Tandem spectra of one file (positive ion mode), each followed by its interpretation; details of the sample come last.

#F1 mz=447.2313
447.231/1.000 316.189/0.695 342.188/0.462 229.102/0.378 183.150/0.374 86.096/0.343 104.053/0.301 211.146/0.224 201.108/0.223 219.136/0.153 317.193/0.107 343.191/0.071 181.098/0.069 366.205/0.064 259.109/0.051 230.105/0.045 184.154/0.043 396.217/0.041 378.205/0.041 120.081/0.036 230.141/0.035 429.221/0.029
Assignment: Formula candidates: C24H35N2O4S+ 0.39. Small ions: 120.081 C8H10N+, 86.096 C5H12N+. Retention time: 1.1 min.

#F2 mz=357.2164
86.096/1.000(C5H12N+) 129.102/0.807(C6H13N2O+) 226.120/0.715 148.061/0.688(C5H10NO4+) 84.044/0.558(C4H6NO+) 84.080/0.360(C5H10N+) 339.205/0.346(C16H27N4O4+) 130.050/0.284(C5H8NO3+) 102.055/0.253(C4H8NO2+) 115.087/0.202(C5H11N2O+) 261.146/0.182 213.150/0.178(C12H21O3+) 342.253/0.155 183.150/0.152(C10H19N2O+) 228.172/0.152 198.126/0.133(C14H16N+) 227.147/0.133 242.152/0.099 325.226/0.095 210.162/0.095 322.179/0.078 101.071/0.076(C4H9N2O+)
Assignment: C16H29N4O5+; most likely C16H28N4O5 as [M+H]+. No structure assigned. (p = 0.87). Retention time: 1.1 min.

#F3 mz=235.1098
120.081/1.000(C8H10N+) 235.109/0.813(precursor) 207.114/0.484(C11H15N2O2+) 162.093/0.102 189.102/0.090(C11H13N2O+) 121.084/0.078 208.118/0.073 144.082/0.072(C10H10N+) 91.054/0.071(C7H7+) 116.070/0.066(C5H10NO2+) 160.077/0.054(C10H10NO+) 86.096/0.052 103.055/0.047(C8H7+) 110.071/0.038 114.042/0.037 84.081/0.032 217.102/0.031
Assignment: Likely CYCLO(-PHE-SER), O=C1NC(Cc2ccccc2)C(=O)NC1CO or a close isomer (C12H14N2O3, [M+H]+). (p = 0.73). Retention time: 1.2 min.
Possible structures for C12H14N2O3 [M+H]+ (probability): CYCLO(-PHE-SER), O=C1NC(Cc2ccccc2)C(=O)NC1CO (0.73); something else (0.27)

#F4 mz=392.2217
183.150/1.000(C10H19N2O+) 211.146/0.650(C16H19+) 116.070/0.486(C5H10NO2+) 249.162/0.450(C19H21+) 86.096/0.379(C5H12N+) 136.076/0.378(C8H10NO+) 392.220/0.318 295.167/0.228(C15H23N2O4+) 277.156/0.182(C15H21N2O3+) 110.070/0.090(C5H8N3+) 120.081/0.087(C8H10N+) 184.154/0.082 84.080/0.069(C5H10N+) 212.149/0.069 279.144/0.060 182.084/0.058 137.078/0.048 156.078/0.048 244.133/0.045(C15H18NO2+) 250.166/0.044 244.166/0.040(C11H22N3O3+) 87.098/0.039
Assignment: [M+H]+ of C20H29N3O5; a weak lead is Pro-Leu-Tyr, CC(C)CC(NC(=O)C1CCCN1)C(=O)NC(Cc1ccc(O)cc1)C(=O)O or something close to it. (p = 0.51). Retention time: 1.2 min.
Possible structures for C20H29N3O5 [M+H]+ (probability): Pro-Leu-Tyr, CC(C)CC(NC(=O)C1CCCN1)C(=O)NC(Cc1ccc(O)cc1)C(=O)O (0.13); Pro-Ile-Tyr, CCC(C)C(NC(=O)C1CCCN1)C(=O)NC(Cc1ccc(O)cc1)C(=O)O (0.07); something else (0.80)

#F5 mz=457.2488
261.126/1.000(C19H17O+) 197.130/0.511 136.076/0.231(C8H10NO+) 262.128/0.132 155.082/0.092(C7H11N2O2+) 107.049/0.079(C7H7O+) 154.074/0.068 198.134/0.045 169.134/0.036 233.130/0.030
Assignment: [M+H]+ of C24H32N4O5; a weak lead is Mabetailiamide, CC(C)C1NC(=O)C2CCCN2C(=O)C(Cc2ccc(O)cc2)NC(=O)C2CCCN2C1=O or something close to it. (p = 0.60). Retention time: 1.4 min.
Possible structures for C24H32N4O5 [M+H]+ (probability): Mabetailiamide, CC(C)C1NC(=O)C2CCCN2C(=O)C(Cc2ccc(O)cc2)NC(=O)C2CCCN2C1=O (0.60); something else (0.40)

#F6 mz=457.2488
261.125/1.000 197.130/0.484(C10H17N2O2+) 136.076/0.196(C8H10NO+) 262.128/0.151 155.082/0.081(C7H11N2O2+) 154.074/0.075 107.049/0.065(C7H7O+) 198.134/0.054 169.134/0.033
Assignment: [M+H]+ of C24H32N4O5; a weak lead is Mabetailiamide, CC(C)C1NC(=O)C2CCCN2C(=O)C(Cc2ccc(O)cc2)NC(=O)C2CCCN2C1=O or something close to it. (p = 0.60). Retention time: 1.4 min.
Possible structures for C24H32N4O5 [M+H]+ (probability): Mabetailiamide, CC(C)C1NC(=O)C2CCCN2C(=O)C(Cc2ccc(O)cc2)NC(=O)C2CCCN2C1=O (0.60); something else (0.40)

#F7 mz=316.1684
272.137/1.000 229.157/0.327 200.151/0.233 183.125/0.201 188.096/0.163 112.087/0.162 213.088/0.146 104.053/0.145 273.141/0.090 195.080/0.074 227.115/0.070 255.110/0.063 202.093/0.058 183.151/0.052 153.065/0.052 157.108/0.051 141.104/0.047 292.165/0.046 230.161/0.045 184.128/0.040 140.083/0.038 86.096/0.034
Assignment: Formula candidates: C17H22N3O3+ 0.14. Retention time: 1.4 min.

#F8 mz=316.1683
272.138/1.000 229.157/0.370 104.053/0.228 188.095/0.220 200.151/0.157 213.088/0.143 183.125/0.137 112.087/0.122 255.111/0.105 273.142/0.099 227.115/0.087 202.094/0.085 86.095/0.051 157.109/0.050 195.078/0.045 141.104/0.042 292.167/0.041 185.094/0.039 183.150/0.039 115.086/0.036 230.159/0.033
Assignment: Formula candidates: C17H22N3O3+ 0.15. Small ions: 86.095 C5H12N+. Retention time: 1.4 min.

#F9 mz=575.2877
575.287/1.000(precursor) 573.318/0.430 331.164/0.408(C18H23N2O4+) 428.218/0.387(C23H30N3O5+) 120.081/0.353(C8H10N+) 314.173/0.349 245.131/0.343(C19H17+) 217.134/0.311(C13H17N2O+) 226.121/0.162(C15H16NO+) 266.127/0.127 230.115/0.125 110.071/0.125(C5H8N3+) 216.100/0.112 155.093/0.106(C6H11N4O+) 429.220/0.104 235.121/0.104(C16H15N2+) 419.723/0.085 470.244/0.083(C22H36N3O8+) 234.111/0.078(C13H16NO3+) 198.126/0.077(C14H16N+) 217.085/0.075 363.180/0.071
Assignment: The ion is C27H39N6O8+. A better scan would help confirm this. (p = 0.91). Retention time: 1.4 min.

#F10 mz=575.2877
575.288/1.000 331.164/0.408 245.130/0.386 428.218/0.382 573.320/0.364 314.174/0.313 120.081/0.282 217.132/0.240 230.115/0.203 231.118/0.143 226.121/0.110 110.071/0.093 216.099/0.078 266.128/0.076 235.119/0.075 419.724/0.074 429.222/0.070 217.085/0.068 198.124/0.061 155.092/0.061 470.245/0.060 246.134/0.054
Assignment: Small ions: 120.081 C8H10N+. Retention time: 1.4 min.

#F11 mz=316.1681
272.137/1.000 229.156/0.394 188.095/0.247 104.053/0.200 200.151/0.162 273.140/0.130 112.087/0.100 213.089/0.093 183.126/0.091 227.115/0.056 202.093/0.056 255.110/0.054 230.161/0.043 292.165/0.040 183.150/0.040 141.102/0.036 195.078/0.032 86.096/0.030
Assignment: Formula candidates: C17H22N3O3+ 0.13. Retention time: 1.4 min.

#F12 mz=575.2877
575.287/1.000(precursor) 428.218/0.374(C23H30N3O5+) 245.130/0.372 331.164/0.335(C18H23N2O4+) 230.116/0.333 120.081/0.308(C8H10N+) 573.319/0.300 217.133/0.277(C13H17N2O+) 314.175/0.255(C19H24NO3+) 231.118/0.184 226.120/0.157 235.119/0.086 429.221/0.083 470.243/0.076(C24H32N5O5+) 217.084/0.070 216.099/0.070 110.071/0.069(C5H8N3+) 266.127/0.068 332.168/0.064 419.725/0.061 443.747/0.061 246.135/0.057
Assignment: Likely NC(=O)CCC(NC(=O)C1CCCN1C(=O)C1CCCN1C(=O)C(N)Cc1ccccc1)C(=O)NC(CO)C(=O)O or a close isomer (C27H38N6O8, [M+H]+). (p = 0.72). Retention time: 1.4 min.
Possible structures for C27H38N6O8 [M+H]+ (probability): NC(=O)CCC(NC(=O)C1CCCN1C(=O)C1CCCN1C(=O)C(N)Cc1ccccc1)C(=O)NC(CO)C(=O)O (0.72); something else (0.28)

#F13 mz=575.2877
575.287/1.000(precursor) 428.217/0.397(C23H30N3O5+) 120.081/0.383(C8H10N+) 245.130/0.365 331.164/0.364(C18H23N2O4+) 573.319/0.278 217.133/0.267(C13H17N2O+) 230.115/0.231 314.174/0.209(C19H24NO3+) 226.120/0.177 231.118/0.154 216.100/0.094 110.072/0.085(C5H8N3+) 198.125/0.080 429.221/0.076 266.127/0.074(C16H16N3O+) 443.746/0.071 235.121/0.070(C16H15N2+) 314.139/0.068 363.179/0.068 234.111/0.068(C13H16NO3+) 217.083/0.063
Assignment: [M+H]+ of C27H38N6O8; a weak lead is NC(=O)CCC(NC(=O)C1CCCN1C(=O)C1CCCN1C(=O)C(N)Cc1ccccc1)C(=O)NC(CO)C(=O)O or something close to it. Likely class: Polypeptides. A better scan would help confirm this. (p = 0.59). Retention time: 1.4 min.
Possible structures for C27H38N6O8 [M+H]+ (probability): NC(=O)CCC(NC(=O)C1CCCN1C(=O)C1CCCN1C(=O)C(N)Cc1ccccc1)C(=O)NC(CO)C(=O)O (0.59); something else (0.41)

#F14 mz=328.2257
229.157/1.000 195.114/0.561(C10H15N2O2+) 139.123/0.249(C8H15N2+) 328.225/0.234(precursor) 167.118/0.146(C9H15N2O+) 230.160/0.131 197.130/0.122(C10H17N2O2+) 86.096/0.093(C5H12N+) 169.134/0.091(C9H17N2O+) 104.052/0.058 175.090/0.053 284.200/0.052 196.118/0.041 244.167/0.039 122.095/0.035
Assignment: C16H30N3O4+; most likely C16H29N3O4 as [M+H]+. No structure assigned. A better scan would help confirm this. (p = 0.90). Retention time: 1.4 min.
Possible structures for C16H29N3O4 [M+H]+ (probability): Diprotin B, CC(C)CC(NC(=O)C1CCCN1C(=O)C(N)C(C)C)C(=O)O (0.08); CCC(C)C(NC(=O)C1CCCN1C(=O)C(N)C(C)C)C(=O)O (0.03); something else (0.89)

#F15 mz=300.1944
86.096/1.000(C5H12N+) 183.113/0.362(C9H15N2O2+) 187.109/0.239(C8H15N2O3+) 127.123/0.191(C7H15N2+) 98.096/0.153(C6H12N+) 84.080/0.153(C5H10N+) 130.064/0.135(C9H8N+) 284.105/0.125 141.103/0.106(C7H13N2O+) 300.195/0.105 155.119/0.055(C8H15N2O+) 184.116/0.054 130.085/0.054(C6H12NO2+) 197.131/0.050 87.099/0.048 188.111/0.039 272.198/0.032
Assignment: Best ion formula, uncertain: C14H26N3O4+. (p = 0.64). Retention time: 1.4 min.

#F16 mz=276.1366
120.081/1.000(C8H10N+) 259.110/0.792(C14H15N2O3+) 231.113/0.635(C13H15N2O2+) 130.066/0.297(C9H8N+) 260.111/0.156 131.068/0.152 84.043/0.126(C4H6NO+) 232.115/0.081 186.093/0.078 121.085/0.066 86.096/0.042(C5H12N+) 148.077/0.035 276.134/0.034(precursor)
Assignment: Likely Cyclo(S-Phe-S-Gln), NC(=O)CCC1NC(=O)C(Cc2ccccc2)NC1=O or a close isomer (C14H17N3O3, [M+H]+). (p = 0.74). Retention time: 1.4 min.
Possible structures for C14H17N3O3 [M+H]+ (probability): Cyclo(S-Phe-S-Gln), NC(=O)CCC1NC(=O)C(Cc2ccccc2)NC1=O (0.74); something else (0.26)

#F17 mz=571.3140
230.115/1.000 428.217/0.284 245.130/0.274 331.164/0.262(C18H23N2O4+) 120.081/0.258(C8H10N+) 217.133/0.185(C13H17N2O+) 215.140/0.173(C10H19N2O3+) 243.137/0.124 231.117/0.120 314.173/0.102 329.185/0.101(C19H25N2O3+) 226.120/0.100 86.096/0.065(C5H12N+) 571.318/0.059 216.101/0.058(C13H14NO2+) 234.111/0.056(C13H16NO3+) 217.085/0.055(C13H13O3+) 342.205/0.054 213.089/0.053 110.071/0.050(C5H8N3+) 443.746/0.049 470.242/0.046
Assignment: [M+H]+ of C25H42N6O9; a weak lead is CCC(C)C(NC(=O)C(N)CCC(=O)O)C(=O)NC(C(=O)N1CCCC1C(=O)NC(CC(N)=O)C(=O)O)C(C)C or something close to it. (p = 0.51). Retention time: 1.4 min.

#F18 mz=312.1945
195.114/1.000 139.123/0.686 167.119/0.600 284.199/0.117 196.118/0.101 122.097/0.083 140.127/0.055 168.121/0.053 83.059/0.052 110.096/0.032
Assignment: Mass differences fit CO to 284.199. Small ions: 139.123 C8H15N2+, 122.097 C8H12N+. Retention time: 1.5 min.

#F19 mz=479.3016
251.152/1.000 110.071/0.534(C5H8N3+) 223.157/0.531 178.135/0.374 229.157/0.261 479.302/0.248(precursor) 252.155/0.136 86.096/0.108(C5H12N+) 261.148/0.094 136.076/0.094(C8H10NO+) 193.099/0.064(C15H13+) 224.159/0.064 221.093/0.061(C11H13N2O3+) 138.066/0.050(C6H8N3O+) 179.137/0.043 111.074/0.038 477.249/0.036 342.244/0.036 206.130/0.032 230.159/0.032
Assignment: C23H39N6O5+; most likely C23H38N6O5 as [M+H]+. No structure assigned. Likely class: Polypeptides. A better scan would help confirm this. (p = 0.86). Retention time: 1.5 min.

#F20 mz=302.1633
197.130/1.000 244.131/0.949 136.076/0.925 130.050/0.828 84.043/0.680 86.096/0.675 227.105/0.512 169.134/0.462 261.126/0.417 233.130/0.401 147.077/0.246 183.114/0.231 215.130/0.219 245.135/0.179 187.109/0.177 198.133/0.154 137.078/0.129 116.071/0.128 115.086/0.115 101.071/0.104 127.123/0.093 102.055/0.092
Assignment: Small ions: 127.123 C7H15N2+, 116.071 C5H10NO2+, 115.086 C5H11N2O+, 102.055 C4H8NO2+, 101.071 C4H9N2O+, 86.096 C5H12N+. Retention time: 1.5 min.

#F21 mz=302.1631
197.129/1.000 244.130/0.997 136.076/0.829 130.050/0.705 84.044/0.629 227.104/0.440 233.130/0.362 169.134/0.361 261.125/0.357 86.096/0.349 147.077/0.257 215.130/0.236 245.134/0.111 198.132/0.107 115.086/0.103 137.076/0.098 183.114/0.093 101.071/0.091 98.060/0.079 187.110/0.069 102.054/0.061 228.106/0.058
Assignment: Small ions: 115.086 C5H11N2O+, 102.054 C4H8NO2+, 101.071 C4H9N2O+, 86.096 C5H12N+. Retention time: 1.5 min.

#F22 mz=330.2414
185.166/1.000(C10H21N2O+) 86.096/0.877(C5H12N+) 213.161/0.604(C11H21N2O2+) 217.156/0.247 215.139/0.127(C10H19N2O3+) 104.052/0.108 186.167/0.099 229.156/0.095(C11H21N2O3+) 214.164/0.075 244.168/0.061 203.086/0.046 175.090/0.045 84.080/0.037 328.226/0.036 147.113/0.036 183.150/0.036 218.158/0.033 211.145/0.032 87.099/0.030
Assignment: [M+H]+ of C16H31N3O4; a weak lead is Ile-Val-Val, CCC(C)C(N)C(=O)NC(C(=O)NC(C(=O)O)C(C)C)C(C)C or something close to it. (p = 0.52). Retention time: 1.5 min.
Possible structures for C16H31N3O4 [M+H]+ (probability): Ile-Val-Val, CCC(C)C(N)C(=O)NC(C(=O)NC(C(=O)O)C(C)C)C(C)C (0.22); Leu-Val-Val, CC(C)CC(N)C(=O)NC(C(=O)NC(C(=O)O)C(C)C)C(C)C (0.19); Val-Leu-Val, CC(C)CC(NC(=O)C(N)C(C)C)C(=O)NC(C(=O)O)C(C)C (0.03); something else (0.56)

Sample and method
Source given for the study: Escherichia coli
Instrument: maXis 4G
This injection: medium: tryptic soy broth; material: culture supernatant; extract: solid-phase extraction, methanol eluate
Data set: AMG Bloom Attack
